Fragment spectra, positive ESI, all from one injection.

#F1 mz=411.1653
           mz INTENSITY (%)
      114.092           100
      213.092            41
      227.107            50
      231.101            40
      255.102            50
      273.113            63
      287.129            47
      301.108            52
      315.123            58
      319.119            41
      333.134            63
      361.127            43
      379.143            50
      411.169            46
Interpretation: Likely formula C20H26O9 ([M+H]+, ion C20H27O9+). Observed at 6.1 min.
Annotated peaks: m/z 213.092 C14H13O2+ loss of C6H14O7; m/z 227.107 C15H15O2+ loss of C5H12O7; m/z 273.113 C16H17O4+ loss of C4H10O5; m/z 287.129 C17H19O4+ loss of C3H8O5; m/z 301.108 C17H17O5+ loss of C3H10O4; m/z 315.123 C18H19O5+ loss of C2H8O4; m/z 319.119 C17H19O6+ loss of C3H8O3; m/z 333.134 C18H21O6+ loss of C2H6O3; m/z 411.169 C20H27O9+ precursor

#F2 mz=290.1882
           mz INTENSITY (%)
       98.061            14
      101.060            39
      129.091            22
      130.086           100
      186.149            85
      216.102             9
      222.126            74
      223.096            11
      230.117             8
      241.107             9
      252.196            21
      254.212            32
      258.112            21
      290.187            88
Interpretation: Tentative formulas, best first: C14H29NO3P+ 0.37. Neutral losses: HCl to 254.212, C5H8 to 222.126. Low-mass fragments fit 101.060 C5H9O2+, 98.061 C5H8NO+. Observed at 6.3 min.

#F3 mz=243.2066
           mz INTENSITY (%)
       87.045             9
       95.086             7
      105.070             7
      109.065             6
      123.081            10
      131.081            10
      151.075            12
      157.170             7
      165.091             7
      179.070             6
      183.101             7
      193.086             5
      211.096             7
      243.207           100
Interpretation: Low-mass fragments fit 157.170 C9H21N2+, 131.081 C5H11N2O2+, 95.086 C7H11+, 87.045 C4H7O2+. Observed at 6.4 min.

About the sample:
Source given for the study: environmental samples
MS platform: Q Exactive
Study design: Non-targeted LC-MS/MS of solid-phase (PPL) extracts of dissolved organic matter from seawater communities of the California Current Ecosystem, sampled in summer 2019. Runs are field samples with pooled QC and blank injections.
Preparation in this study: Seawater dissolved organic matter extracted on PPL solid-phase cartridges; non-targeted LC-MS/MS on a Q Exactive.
Extract: PPL solid-phase extraction
Setting: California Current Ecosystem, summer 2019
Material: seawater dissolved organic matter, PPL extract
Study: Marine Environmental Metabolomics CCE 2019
